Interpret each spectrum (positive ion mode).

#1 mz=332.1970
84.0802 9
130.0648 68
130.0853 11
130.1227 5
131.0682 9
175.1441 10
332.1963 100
Ion C18H26N3O3+, likely [M+H]+ of C18H25N3O3; structure open. Retention 2.6 min.
Peak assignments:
  332.1963: precursor
  175.1441: C8H19N2O2+
  130.1227: C7H16NO+
  130.0853: C6H12NO2+
  130.0648: C9H8N+
  84.0802: C5H10N+
Ranked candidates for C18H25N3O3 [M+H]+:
  CN(C)CCCCC(NC(=O)Cc1c[nH]c2ccccc12)C(=O)O (in silico) 20%
  none of these 80%

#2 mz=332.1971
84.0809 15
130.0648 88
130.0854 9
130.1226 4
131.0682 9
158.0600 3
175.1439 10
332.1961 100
Ion C18H26N3O3+, likely [M+H]+ of C18H25N3O3; structure open. Retention 3.2 min.
Peak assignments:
  332.1961: precursor
  175.1439: C8H19N2O2+
  130.1226: C7H16NO+
  130.0854: C6H12NO2+
  130.0648: C9H8N+
  84.0809: C5H10N+
Ranked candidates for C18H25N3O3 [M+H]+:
  CN(C)CCCCC(NC(=O)Cc1c[nH]c2ccccc12)C(=O)O (in silico) 20%
  none of these 80%

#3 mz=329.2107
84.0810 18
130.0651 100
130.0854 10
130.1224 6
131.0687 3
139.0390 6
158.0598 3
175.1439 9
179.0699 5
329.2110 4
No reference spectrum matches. No formula scored well. Fragments with one fitting formula: 139.0390 C7H7O3+, 130.1224 C7H16NO+, 84.0810 C5H10N+. Often a marker: 84.0810 (lysine or pipecolate immonium); isomers are possible. Retention 3.3 min.

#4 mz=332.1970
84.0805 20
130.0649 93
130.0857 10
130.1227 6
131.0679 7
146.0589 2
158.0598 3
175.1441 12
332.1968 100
Ion C18H26N3O3+, likely [M+H]+ of C18H25N3O3; structure open. Retention 3.8 min.
Peak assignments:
  332.1968: precursor
  175.1441: C8H19N2O2+
  130.1227: C7H16NO+
  130.0857: C6H12NO2+
  130.0649: C9H8N+
  84.0805: C5H10N+
Ranked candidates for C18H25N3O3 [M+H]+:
  CN(C)CCCCC(NC(=O)Cc1c[nH]c2ccccc12)C(=O)O (in silico) 20%
  none of these 80%

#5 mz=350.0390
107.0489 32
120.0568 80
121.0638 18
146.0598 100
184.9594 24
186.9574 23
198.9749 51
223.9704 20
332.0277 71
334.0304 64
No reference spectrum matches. No formula scored well. Precursor loses H2O to 332.0277. Fragments with one fitting formula: 107.0489 C7H7O+. Retention 4.4 min.

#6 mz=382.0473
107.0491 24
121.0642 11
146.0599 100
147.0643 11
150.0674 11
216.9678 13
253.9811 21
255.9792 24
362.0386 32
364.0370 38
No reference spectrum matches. No formula scored well. Precursor loses H2O to 364.0370. Fragments with one fitting formula: 107.0491 C7H7O+. Retention 4.5 min.

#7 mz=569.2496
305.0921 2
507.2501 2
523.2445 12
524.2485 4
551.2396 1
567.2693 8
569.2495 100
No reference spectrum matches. No formula scored well. Precursor loses H2O to 551.2396, CH2O2 to 523.2445. Retention 5.0 min.

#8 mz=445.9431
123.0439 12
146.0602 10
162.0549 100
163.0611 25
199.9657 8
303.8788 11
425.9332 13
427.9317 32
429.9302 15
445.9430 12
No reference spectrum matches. No formula scored well. Precursor loses H2O to 427.9317. Fragments with one fitting formula: 123.0439 C7H7O2+. Retention 5.1 min.

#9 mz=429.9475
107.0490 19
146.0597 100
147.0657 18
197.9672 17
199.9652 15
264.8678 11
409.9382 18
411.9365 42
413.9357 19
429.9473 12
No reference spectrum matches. No formula scored well. Precursor loses H2O to 411.9365. Fragments with one fitting formula: 107.0490 C7H7O+. Retention 5.2 min.

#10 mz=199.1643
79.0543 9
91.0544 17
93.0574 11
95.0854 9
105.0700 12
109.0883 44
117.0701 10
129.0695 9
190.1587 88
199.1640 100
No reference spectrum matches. No formula scored well. Retention 5.3 min.

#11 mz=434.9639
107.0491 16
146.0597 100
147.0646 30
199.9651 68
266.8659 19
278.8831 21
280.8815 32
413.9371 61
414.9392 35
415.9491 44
Reads as inorganic or metal-containing ion. Retention 5.4 min.

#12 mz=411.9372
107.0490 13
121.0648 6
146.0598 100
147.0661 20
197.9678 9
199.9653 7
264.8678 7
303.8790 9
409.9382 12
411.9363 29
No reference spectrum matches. No formula scored well. Fragments with one fitting formula: 121.0648 C8H9O+, 107.0490 C7H7O+. Retention 5.4 min.

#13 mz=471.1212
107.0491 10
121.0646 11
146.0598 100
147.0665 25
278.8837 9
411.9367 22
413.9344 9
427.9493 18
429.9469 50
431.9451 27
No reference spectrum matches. No formula scored well. Fragments with one fitting formula: 121.0646 C8H9O+, 107.0491 C7H7O+. Retention 5.5 min.

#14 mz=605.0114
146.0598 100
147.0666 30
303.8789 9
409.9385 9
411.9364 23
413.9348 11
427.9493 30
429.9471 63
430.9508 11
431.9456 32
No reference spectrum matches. No formula scored well. Retention 5.6 min.

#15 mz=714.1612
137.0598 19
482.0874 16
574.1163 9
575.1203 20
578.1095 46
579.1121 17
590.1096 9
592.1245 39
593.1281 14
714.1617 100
Ion C40H28NO12+, likely [M+H]+ of C40H27NO12; structure open. Retention 5.7 min.
Peak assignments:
  714.1617: precursor
  592.1245: C33H22NO10+
  575.1203: C33H21NO9+•
  482.0874: C27H16NO8+
  137.0598: C8H9O2+
Ranked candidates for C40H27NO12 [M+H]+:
  O=C1C(c2ccc(O)c(O)c2)=c2c(c3c(n2CCc2ccc(O)c(O)c2)=C(c2ccc(O)c(O)c2)C(=O)c2cc(O)c(O)cc2-3)-c2cc(O)c(O)cc21 29%
  O=C1C(c2ccc(O)c(O)c2)=c2c(c3c(n2CCc2ccc(O)c(O)c2)=C(c2ccc(O)c(O)c2)C(=O)c2c-3ccc(O)c2O)-c2cc(O)c(O)cc21 8%
  none of these 63%

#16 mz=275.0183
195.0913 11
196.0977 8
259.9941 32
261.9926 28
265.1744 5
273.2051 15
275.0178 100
Ion C13H12BrN2+, likely [M+H]+ of C13H11BrN2; structure open. Retention 5.8 min.

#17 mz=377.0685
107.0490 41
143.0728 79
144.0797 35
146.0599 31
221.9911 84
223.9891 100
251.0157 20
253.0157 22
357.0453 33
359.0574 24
Reads as metal adduct ion. Retention 6.0 min.

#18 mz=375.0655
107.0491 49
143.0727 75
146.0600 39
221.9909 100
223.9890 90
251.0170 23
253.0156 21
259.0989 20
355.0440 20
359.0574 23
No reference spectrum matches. No formula scored well. Fragments with one fitting formula: 107.0491 C7H7O+. Retention 6.0 min.

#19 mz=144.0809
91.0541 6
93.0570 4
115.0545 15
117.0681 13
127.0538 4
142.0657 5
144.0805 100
Ion formula C10H10N+; adduct and structure open. A better scan would help confirm this. Retention 6.0 min.
Peak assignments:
  144.0805: precursor
  127.0538: C10H7+ (NH3 lost)
  115.0545: C9H7+ (CH3N lost)
  93.0570: C6H7N+•
  91.0541: C7H7+ (C3H3N lost)

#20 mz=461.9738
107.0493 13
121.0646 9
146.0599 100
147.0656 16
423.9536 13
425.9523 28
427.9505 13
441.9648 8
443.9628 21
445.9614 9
Reads as inorganic or metal-containing ion. Retention 6.1 min.

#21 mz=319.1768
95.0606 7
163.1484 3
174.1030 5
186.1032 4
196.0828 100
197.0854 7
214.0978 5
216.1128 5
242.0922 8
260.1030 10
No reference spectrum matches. Formula candidates: C16H23N4O3+ (90% of fragment height). Precursor loses C3H9N to 260.1030. Fragments with one fitting formula: 95.0606 C5H7N2+. Retention 6.3 min.

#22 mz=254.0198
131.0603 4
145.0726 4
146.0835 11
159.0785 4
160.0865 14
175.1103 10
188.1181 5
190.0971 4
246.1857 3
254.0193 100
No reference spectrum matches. No formula scored well. Retention 6.4 min.

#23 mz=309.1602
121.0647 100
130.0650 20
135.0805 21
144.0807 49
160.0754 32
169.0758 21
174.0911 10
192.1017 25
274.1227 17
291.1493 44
Ion C19H21N2O2+, likely [M+H]+ of C19H20N2O2; structure open. Retention 6.4 min.
Peak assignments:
  291.1493: C19H19N2O+ (H2O lost)
  274.1227: C19H16NO+ (H2O + NH3 lost)
  192.1017: C11H14NO2+
  174.0911: C11H12NO+
  169.0758: C11H9N2+
  160.0754: C10H10NO+
  144.0807: C10H10N+
  135.0805: C9H11O+
  130.0650: C9H8N+
  121.0647: C8H9O+

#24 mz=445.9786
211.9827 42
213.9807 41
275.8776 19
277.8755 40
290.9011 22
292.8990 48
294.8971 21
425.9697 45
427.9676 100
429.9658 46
Reads as inorganic or metal-containing ion. Retention 6.4 min.

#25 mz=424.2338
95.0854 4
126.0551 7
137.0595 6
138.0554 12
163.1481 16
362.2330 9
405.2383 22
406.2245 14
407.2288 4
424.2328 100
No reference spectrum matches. No formula scored well. Fragments with one fitting formula: 163.1481 C12H19+, 126.0551 C6H8NO2+, 95.0854 C7H11+. Retention 6.5 min.

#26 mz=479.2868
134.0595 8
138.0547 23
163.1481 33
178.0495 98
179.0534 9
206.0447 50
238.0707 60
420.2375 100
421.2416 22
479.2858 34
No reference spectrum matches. No formula scored well. Fragments with one fitting formula: 163.1481 C12H19+, 138.0547 C7H8NO2+. Retention 6.5 min.

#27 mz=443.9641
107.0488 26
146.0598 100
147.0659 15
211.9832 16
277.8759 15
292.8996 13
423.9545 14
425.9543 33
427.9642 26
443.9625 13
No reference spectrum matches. No formula scored well. Precursor loses H2O to 425.9543. Fragments with one fitting formula: 107.0488 C7H7O+. Retention 6.6 min.

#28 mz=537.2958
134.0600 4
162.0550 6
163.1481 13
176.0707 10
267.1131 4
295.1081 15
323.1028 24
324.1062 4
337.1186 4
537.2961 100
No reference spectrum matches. Formula candidates: C31H41N2O6+ (92% of fragment height). If C31H41N2O6+: main product ions: 337.1186 C19H17N2O4+, 323.1028 C18H15N2O4+, 295.1081 C17H15N2O3+, 267.1131 C16H15N2O2+, 176.0707 C10H10NO2+, 163.1481 C12H19+, 162.0550 C9H8NO2+, 134.0600 C8H8NO+. Retention 6.7 min.

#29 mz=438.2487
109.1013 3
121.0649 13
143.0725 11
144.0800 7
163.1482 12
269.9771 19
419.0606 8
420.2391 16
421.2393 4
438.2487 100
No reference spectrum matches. No formula scored well. Precursor loses H2O to 420.2391. Fragments with one fitting formula: 163.1482 C12H19+, 144.0800 C10H10N+, 121.0649 C8H9O+, 109.1013 C8H13+. Retention 6.7 min.

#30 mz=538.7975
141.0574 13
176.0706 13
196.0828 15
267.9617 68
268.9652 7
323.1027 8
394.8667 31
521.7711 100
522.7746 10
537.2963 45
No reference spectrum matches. No formula scored well. Precursor loses NH3 to 521.7711. Retention 6.8 min.

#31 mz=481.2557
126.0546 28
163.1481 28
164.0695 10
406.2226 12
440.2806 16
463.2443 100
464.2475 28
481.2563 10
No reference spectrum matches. Formula candidates: C24H37N2O8+ (75% of fragment height). Precursor loses H2O to 463.2443, C2H5NO2 to 406.2226. Fragments with one fitting formula: 163.1481 C12H19+, 126.0546 C6H8NO2+. Retention 6.9 min.

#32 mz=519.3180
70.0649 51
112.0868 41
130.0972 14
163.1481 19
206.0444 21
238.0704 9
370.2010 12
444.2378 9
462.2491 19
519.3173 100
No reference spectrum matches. No formula scored well. Fragments with one fitting formula: 163.1481 C12H19+, 70.0649 C4H8N+. Often a marker: 70.0649 (proline immonium); isomers are possible. Retention 7.0 min.

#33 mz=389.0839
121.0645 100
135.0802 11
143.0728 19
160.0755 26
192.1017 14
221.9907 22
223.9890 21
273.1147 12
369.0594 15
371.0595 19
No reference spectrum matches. No formula scored well. Fragments with one fitting formula: 135.0802 C9H11O+, 121.0645 C8H9O+. Retention 7.1 min.

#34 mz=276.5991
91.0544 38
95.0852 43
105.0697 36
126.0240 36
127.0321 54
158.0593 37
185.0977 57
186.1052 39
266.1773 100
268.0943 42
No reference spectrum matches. No formula scored well. Retention 7.1 min.

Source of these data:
Source: Dendrilla (sponge)
Preparation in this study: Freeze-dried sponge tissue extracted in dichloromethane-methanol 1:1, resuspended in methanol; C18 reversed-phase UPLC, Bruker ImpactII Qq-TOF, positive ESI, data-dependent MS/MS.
Setting: Solomon Islands
Extract: dichloromethane-methanol (1:1)
Method: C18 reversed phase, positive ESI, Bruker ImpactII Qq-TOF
Material: frozen sponge tissue
Project: Mass spec data for marine sponges of disparate phylogeny
Keywords: Marine sponge, Natural products
